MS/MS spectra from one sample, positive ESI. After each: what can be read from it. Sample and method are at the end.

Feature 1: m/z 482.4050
Low [0-10%] at m/z 89.059 104.097 147.116 [C11H15+] 220.113 234.267 240.986 384.419.
Mid [10-30%] at m/z 133.086 177.112 283.175 [C12H27O7+].
High [30-70%] at m/z 482.404 [C25H56NO7+ precursor].
Top [70-100%] at m/z 465.378 [C25H53O7+].
Result: Likely formula C25H52O7 ([M+NH4]+, ion C25H56NO7+). Class: Organooxygen compounds. RT 157 s.
Possible structures for C25H52O7 [M+NH4]+ (probability): CCCCCCCCCCCCCOCCOCCOCCOCCOCCOCCO (0.33); CC(C)CCCCCCCCCCOCCOCCOCCOCCOCCOCCO (0.15); not listed (0.52)

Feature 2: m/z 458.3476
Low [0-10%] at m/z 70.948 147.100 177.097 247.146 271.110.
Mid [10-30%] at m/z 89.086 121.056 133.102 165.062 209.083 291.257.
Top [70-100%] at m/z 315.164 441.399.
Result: Composition C25H48NO6+; not identified further. A better scan would help confirm this. Much of the strong signal is not assigned to this ion. RT 157 s.

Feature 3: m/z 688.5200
Low [0-10%] at m/z 87.044 [C4H7O2+] 111.117 [C8H15+] 117.091 [C6H13O2+] 147.100 147.113 147.120 245.222.
Mid [10-30%] at m/z 85.101 [C6H13+] 147.106 177.112 [C8H17O4+].
High [30-70%] at m/z 133.086 [C6H13O3+].
Top [70-100%] at m/z 89.059 [C4H9O2+].
Result: Likely formula C34H70O12 ([M+NH4]+, ion C34H74NO12+). RT 151 s.
Possible structures for C34H70O12 [M+NH4]+ (probability): CCCCCCCCCCCCOCCOCCOCCOCCOCCOCCOCCOCCOCCOCCOCCO (0.36); CCCCCCCCCCC(C)OCCOCCOCCOCCOCCOCCOCCOCCOCCOCCOCCO (in silico) (0.04); not listed (0.60)

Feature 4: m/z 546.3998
Low [0-10%] at m/z 87.044 [C4H7O2+] 149.096 [C10H13O+] 163.112 [C11H15O+] 403.233.
Mid [10-30%] at m/z 85.101 [C6H13+] 147.080 [C10H11O+] 177.112 209.117 [C12H17O3+].
High [30-70%] at m/z 121.065 [C8H9O+] 165.091 [C10H13O2+] 247.206 [C17H27O+] 291.232 [C19H31O2+].
Top [70-100%] at m/z 89.059 133.086.
Result: [M+NH4]+ of C29H52O8; a weak lead is CCCCCCCCCc1ccc(OCCOCCOCCOCCOCCOCCOCCO)cc1 or something close to it. Class: Benzene and substituted derivatives. RT 148 s.
Possible structures for C29H52O8 [M+NH4]+ (probability): CCCCCCCCCc1ccc(OCCOCCOCCOCCOCCOCCOCCO)cc1 (0.22); CCCCCCC(C)(C)c1ccc(OCCOCCOCCOCCOCCOCCOCCO)cc1 (0.18); not listed (0.60)

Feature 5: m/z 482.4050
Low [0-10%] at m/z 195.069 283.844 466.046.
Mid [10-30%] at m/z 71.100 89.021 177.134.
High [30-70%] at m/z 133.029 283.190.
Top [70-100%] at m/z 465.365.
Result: Composition C25H56NO7+; not identified further. A better scan would help confirm this. RT 156 s.

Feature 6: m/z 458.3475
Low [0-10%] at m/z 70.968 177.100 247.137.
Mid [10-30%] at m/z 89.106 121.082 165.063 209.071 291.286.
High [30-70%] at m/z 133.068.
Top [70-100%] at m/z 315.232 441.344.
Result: Composition C25H48NO6+; not identified further. A better scan would help confirm this. Much of the strong signal is not assigned to this ion. RT 150 s.

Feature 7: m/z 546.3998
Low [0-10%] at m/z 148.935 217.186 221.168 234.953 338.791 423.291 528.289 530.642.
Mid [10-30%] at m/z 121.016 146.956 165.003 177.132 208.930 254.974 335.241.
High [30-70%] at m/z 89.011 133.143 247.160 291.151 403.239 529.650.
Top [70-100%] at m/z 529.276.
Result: Composition C29H56NO8+; not identified further. A better scan would help confirm this. Much of the strong signal is not assigned to this ion. RT 152 s.

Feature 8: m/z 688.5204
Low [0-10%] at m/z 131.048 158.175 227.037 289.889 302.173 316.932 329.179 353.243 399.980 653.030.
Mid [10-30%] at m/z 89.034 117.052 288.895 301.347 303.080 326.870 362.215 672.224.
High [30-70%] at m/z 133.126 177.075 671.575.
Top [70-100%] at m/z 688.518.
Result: Ion formula probably C34H74NO12+. A better scan would help confirm this. Much of the strong signal is not assigned to this ion. RT 155 s.

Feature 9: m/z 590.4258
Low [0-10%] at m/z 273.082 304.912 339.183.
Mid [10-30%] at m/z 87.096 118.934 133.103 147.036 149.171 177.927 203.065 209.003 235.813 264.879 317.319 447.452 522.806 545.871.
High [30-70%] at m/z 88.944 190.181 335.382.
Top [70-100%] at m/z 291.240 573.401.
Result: Composition C31H60NO9+; not identified further. A better scan would help confirm this. RT 151 s.

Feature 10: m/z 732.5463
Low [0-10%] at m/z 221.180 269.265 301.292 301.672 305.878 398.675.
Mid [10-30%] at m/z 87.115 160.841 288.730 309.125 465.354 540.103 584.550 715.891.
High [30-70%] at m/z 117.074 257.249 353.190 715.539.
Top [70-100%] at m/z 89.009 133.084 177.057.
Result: Composition C36H78NO13+; not identified further. A better scan would help confirm this. RT 152 s.

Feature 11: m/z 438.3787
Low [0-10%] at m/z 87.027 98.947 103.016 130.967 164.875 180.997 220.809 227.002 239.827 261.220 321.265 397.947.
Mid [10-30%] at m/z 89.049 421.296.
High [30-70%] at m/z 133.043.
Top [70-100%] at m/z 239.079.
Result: Composition C23H52NO6+; not identified further. A better scan would help confirm this. RT 153 s.

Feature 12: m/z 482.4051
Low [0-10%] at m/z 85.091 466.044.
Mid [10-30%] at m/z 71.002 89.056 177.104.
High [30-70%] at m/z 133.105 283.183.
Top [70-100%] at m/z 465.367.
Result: Composition C25H56NO7+; not identified further. A better scan would help confirm this. Much of the strong signal is not assigned to this ion. RT 160 s.

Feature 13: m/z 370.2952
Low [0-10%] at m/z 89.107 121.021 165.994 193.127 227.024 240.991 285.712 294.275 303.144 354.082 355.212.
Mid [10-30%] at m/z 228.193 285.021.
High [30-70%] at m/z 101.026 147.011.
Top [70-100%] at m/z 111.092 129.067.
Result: Ion formula probably C21H40NO4+. A better scan would help confirm this. Much of the strong signal is not assigned to this ion. RT 160 s.

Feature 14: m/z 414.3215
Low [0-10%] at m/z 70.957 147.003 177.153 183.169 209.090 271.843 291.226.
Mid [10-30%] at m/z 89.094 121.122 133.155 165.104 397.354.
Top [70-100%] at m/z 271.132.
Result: Composition C23H44NO5+; not identified further. A better scan would help confirm this. Much of the strong signal is not assigned to this ion. RT 154 s.

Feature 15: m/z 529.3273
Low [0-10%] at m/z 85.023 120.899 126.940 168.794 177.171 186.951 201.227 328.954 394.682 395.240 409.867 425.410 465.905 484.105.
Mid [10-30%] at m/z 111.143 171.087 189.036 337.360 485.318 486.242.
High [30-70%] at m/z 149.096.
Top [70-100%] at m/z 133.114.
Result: By mass alone: 171.087 C6H11N4O2+, 149.096 C10H13O+. RT 155 s.

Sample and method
Species: Komagataella phaffii
Mass spectrometer: Orbitrap ID-X
Study design: Lipidomics of the yeast Komagataella phaffii by reverse-phase LC-MS/MS and MSn on an Orbitrap ID-X. The data set serves lipid annotation using MS3 fragmentation; no experimental groups are compared.
Preparation in this study: Reverse phase Acquity HSS T3 column (2.1x150 mm, 1.8 um), ACN/water and IPA/ACN with ammonium formate and formic acid, 23 min gradient; Orbitrap ID-X, positive mode, MSn with ion trap MS3.
Material: yeast cells
Method: reverse phase, positive mode, MSn (MS3) on Orbitrap ID-X
Project: Komagataella phaffii lipids RP IDX
Keywords: yeast, RP, lipids
